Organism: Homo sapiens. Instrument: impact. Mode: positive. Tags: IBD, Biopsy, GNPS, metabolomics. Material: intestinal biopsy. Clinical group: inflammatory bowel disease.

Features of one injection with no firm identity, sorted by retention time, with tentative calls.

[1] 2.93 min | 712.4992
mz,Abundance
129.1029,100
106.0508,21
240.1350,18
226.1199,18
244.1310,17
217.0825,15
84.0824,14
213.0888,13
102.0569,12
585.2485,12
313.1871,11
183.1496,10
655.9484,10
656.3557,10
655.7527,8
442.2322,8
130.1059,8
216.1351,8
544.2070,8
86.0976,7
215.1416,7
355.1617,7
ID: Small ions: 106.0508 C3H8NO3+, 86.0976 C5H12N+.

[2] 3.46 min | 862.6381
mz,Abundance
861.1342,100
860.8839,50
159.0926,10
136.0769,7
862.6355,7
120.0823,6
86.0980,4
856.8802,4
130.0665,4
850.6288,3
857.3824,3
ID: Small ions: 159.0926 C10H11N2+.

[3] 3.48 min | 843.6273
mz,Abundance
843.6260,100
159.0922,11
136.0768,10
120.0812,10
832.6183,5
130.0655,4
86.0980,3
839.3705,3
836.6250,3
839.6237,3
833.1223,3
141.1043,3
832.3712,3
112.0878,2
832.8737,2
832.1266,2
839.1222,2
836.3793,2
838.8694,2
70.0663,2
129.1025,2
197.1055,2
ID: Small ions: 159.0922 C10H11N2+, 130.0655 C9H8N+, 70.0663 C4H8N+. Commonly read as 159.0922 (tryptophan immonium), 130.0655 (indole methylene), 70.0663 (proline immonium), though other structures fit.

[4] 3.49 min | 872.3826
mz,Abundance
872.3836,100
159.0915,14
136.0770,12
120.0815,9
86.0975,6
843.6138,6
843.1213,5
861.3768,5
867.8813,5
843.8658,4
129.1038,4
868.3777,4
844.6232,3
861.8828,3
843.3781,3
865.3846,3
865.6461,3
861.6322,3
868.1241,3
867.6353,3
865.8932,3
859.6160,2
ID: Small ions: 86.0975 C5H12N+. Commonly read as 86.0975 (leucine or isoleucine immonium), though other structures fit.

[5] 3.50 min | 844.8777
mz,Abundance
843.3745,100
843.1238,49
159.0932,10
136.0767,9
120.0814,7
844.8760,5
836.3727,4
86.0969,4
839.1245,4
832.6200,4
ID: No annotation.

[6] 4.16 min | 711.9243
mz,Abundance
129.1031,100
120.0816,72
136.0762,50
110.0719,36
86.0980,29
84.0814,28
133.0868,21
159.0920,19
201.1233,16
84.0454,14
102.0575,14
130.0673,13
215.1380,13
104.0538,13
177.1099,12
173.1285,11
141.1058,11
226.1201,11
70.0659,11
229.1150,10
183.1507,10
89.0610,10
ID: Small ions: 159.0920 C10H11N2+, 133.0868 C6H13O3+, 89.0610 C4H9O2+, 84.0814 C5H10N+, 84.0454 C4H6NO+, 70.0659 C4H8N+. Commonly read as 159.0920 (tryptophan immonium), 133.0868 (polyethylene glycol unit), 84.0814 (lysine or pipecolate immonium), though other structures fit.

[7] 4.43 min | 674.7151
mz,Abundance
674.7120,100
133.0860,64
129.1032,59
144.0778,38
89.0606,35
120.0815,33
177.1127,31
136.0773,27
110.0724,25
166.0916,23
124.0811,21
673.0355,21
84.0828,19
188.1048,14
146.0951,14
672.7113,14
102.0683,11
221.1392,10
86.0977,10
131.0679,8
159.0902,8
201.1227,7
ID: Small ions: 89.0606 C4H9O2+, 86.0977 C5H12N+. Commonly read as 89.0606 (polyethylene glycol unit), though other structures fit.

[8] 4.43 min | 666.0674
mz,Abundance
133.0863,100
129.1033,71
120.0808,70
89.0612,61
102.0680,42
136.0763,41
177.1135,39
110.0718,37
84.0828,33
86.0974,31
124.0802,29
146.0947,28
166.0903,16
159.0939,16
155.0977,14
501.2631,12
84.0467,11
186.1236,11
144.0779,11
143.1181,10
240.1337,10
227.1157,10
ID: Small ions: 110.0718 C5H8N3+, 86.0974 C5H12N+. Commonly read as 110.0718 (histidine immonium), 86.0974 (leucine or isoleucine immonium), though other structures fit.

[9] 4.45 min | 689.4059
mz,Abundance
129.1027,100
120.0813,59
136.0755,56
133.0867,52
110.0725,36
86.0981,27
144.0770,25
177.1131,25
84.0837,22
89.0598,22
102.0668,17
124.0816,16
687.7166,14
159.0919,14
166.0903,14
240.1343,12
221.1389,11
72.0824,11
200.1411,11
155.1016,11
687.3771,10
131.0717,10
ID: Small ions: 159.0919 C10H11N2+, 144.0770 C5H10N3O2+, 133.0867 C6H13O3+, 131.0717 C6H11O3+, 89.0598 C4H9O2+. Commonly read as 133.0867 (polyethylene glycol unit), 89.0598 (polyethylene glycol unit), though other structures fit.

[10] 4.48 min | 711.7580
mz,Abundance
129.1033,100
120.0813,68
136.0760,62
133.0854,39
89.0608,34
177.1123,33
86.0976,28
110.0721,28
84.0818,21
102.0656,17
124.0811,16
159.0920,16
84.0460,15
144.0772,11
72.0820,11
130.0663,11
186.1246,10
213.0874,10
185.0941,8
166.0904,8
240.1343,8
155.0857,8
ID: Small ions: 159.0920 C10H11N2+, 155.0857 C12H11+, 144.0772 C5H10N3O2+, 130.0663 C9H8N+, 89.0608 C4H9O2+, 86.0976 C5H12N+, 84.0818 C5H10N+, 72.0820 C4H10N+. Commonly read as 159.0920 (tryptophan immonium), 89.0608 (polyethylene glycol unit), 86.0976 (leucine or isoleucine immonium), though other structures fit.

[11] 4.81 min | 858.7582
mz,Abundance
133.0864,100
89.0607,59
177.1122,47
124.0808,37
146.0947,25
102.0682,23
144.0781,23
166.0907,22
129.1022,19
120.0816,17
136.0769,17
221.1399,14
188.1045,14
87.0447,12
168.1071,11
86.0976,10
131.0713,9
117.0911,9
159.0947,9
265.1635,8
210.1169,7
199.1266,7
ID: Small ions: 131.0713 C6H11O3+, 89.0607 C4H9O2+, 87.0447 C4H7O2+, 86.0976 C5H12N+. Commonly read as 89.0607 (polyethylene glycol unit), though other structures fit.

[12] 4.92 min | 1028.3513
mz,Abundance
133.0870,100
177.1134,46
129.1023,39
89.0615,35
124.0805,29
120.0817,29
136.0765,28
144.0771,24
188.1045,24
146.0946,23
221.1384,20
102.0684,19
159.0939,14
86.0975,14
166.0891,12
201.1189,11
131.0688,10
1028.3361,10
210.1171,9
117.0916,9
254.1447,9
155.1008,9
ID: Small ions: 144.0771 C5H10N3O2+, 133.0870 C6H13O3+, 117.0916 C6H13O2+, 86.0975 C5H12N+. Commonly read as 133.0870 (polyethylene glycol unit), though other structures fit.

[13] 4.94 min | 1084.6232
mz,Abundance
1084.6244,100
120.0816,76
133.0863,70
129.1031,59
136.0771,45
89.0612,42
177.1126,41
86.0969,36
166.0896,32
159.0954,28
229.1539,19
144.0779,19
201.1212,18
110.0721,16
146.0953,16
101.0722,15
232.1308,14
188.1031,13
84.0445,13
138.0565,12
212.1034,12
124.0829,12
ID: Small ions: 138.0565 C7H8NO2+, 101.0722 C4H9N2O+, 86.0969 C5H12N+, 84.0445 C4H6NO+. Commonly read as 86.0969 (leucine or isoleucine immonium), 84.0445 (glutamate or glutamine fragment), though other structures fit.

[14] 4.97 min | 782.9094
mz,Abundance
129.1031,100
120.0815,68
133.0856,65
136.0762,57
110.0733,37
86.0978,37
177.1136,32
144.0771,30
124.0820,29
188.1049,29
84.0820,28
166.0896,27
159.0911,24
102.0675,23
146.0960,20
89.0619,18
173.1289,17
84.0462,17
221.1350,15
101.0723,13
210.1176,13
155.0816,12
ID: Small ions: 144.0771 C5H10N3O2+, 101.0723 C4H9N2O+, 84.0820 C5H10N+. Commonly read as 84.0820 (lysine or pipecolate immonium), though other structures fit.

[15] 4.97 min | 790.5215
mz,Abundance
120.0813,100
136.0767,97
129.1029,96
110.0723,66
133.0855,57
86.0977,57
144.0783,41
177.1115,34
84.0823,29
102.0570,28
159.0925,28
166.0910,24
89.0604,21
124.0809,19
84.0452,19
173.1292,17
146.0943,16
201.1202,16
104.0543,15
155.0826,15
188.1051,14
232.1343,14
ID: Small ions: 159.0925 C10H11N2+, 155.0826 C7H11N2O2+, 89.0604 C4H9O2+, 86.0977 C5H12N+, 84.0452 C4H6NO+. Commonly read as 159.0925 (tryptophan immonium), 89.0604 (polyethylene glycol unit), 86.0977 (leucine or isoleucine immonium), though other structures fit.

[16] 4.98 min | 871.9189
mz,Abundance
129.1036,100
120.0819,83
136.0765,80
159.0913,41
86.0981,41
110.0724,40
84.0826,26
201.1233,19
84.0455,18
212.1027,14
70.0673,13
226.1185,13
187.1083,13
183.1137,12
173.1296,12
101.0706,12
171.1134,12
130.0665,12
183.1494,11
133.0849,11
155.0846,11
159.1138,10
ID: Small ions: 159.1138 C7H15N2O2+, 130.0665 C9H8N+, 101.0706 C4H9N2O+, 84.0455 C4H6NO+. Commonly read as 84.0455 (glutamate or glutamine fragment), though other structures fit.

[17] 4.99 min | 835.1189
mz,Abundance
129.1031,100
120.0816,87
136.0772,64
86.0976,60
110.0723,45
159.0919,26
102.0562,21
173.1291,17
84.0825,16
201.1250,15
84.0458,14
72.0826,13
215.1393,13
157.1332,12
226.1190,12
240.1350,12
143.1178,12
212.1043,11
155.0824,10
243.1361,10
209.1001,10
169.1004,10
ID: Small ions: 159.0919 C10H11N2+, 155.0824 C7H11N2O2+, 102.0562 C4H8NO2+, 86.0976 C5H12N+. Commonly read as 159.0919 (tryptophan immonium), 86.0976 (leucine or isoleucine immonium), though other structures fit.

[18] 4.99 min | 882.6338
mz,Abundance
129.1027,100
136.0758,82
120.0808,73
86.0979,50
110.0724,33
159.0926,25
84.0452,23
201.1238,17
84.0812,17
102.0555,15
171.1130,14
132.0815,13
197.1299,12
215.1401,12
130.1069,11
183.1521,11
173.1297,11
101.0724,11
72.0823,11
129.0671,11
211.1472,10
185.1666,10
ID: Small ions: 159.0926 C10H11N2+, 132.0815 C9H10N+, 102.0555 C4H8NO2+, 84.0812 C5H10N+, 84.0452 C4H6NO+. Commonly read as 159.0926 (tryptophan immonium), 84.0812 (lysine or pipecolate immonium), 84.0452 (glutamate or glutamine fragment), though other structures fit.

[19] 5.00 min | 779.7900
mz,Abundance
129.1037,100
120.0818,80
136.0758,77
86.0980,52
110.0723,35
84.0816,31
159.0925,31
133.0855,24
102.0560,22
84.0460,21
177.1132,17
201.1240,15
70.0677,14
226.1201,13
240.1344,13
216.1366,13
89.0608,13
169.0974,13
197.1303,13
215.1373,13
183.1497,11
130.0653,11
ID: Small ions: 159.0925 C10H11N2+, 130.0653 C9H8N+, 102.0560 C4H8NO2+, 89.0608 C4H9O2+, 84.0816 C5H10N+. Commonly read as 159.0925 (tryptophan immonium), 84.0816 (lysine or pipecolate immonium), though other structures fit.

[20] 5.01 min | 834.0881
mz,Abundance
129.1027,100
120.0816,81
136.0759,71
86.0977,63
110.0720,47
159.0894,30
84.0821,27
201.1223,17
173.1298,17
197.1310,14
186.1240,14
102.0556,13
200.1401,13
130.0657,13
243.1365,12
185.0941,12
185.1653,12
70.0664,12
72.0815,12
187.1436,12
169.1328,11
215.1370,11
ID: Small ions: 130.0657 C9H8N+, 102.0556 C4H8NO2+, 86.0977 C5H12N+, 84.0821 C5H10N+, 72.0815 C4H10N+. Commonly read as 86.0977 (leucine or isoleucine immonium), 84.0821 (lysine or pipecolate immonium), though other structures fit.

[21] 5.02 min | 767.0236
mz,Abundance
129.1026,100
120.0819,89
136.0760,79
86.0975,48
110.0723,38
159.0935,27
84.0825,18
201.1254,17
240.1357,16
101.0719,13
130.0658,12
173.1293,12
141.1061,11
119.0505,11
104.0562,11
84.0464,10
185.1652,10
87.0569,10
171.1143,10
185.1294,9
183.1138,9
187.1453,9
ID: Small ions: 130.0658 C9H8N+, 101.0719 C4H9N2O+, 86.0975 C5H12N+. Commonly read as 86.0975 (leucine or isoleucine immonium), though other structures fit.

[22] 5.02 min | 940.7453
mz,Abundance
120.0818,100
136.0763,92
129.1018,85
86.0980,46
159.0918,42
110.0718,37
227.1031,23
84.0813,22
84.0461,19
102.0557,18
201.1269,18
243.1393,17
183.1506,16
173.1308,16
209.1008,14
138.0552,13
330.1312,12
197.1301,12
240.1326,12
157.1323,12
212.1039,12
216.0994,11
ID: Small ions: 159.0918 C10H11N2+, 110.0718 C5H8N3+, 102.0557 C4H8NO2+, 84.0813 C5H10N+. Commonly read as 159.0918 (tryptophan immonium), 110.0718 (histidine immonium), 84.0813 (lysine or pipecolate immonium), though other structures fit.
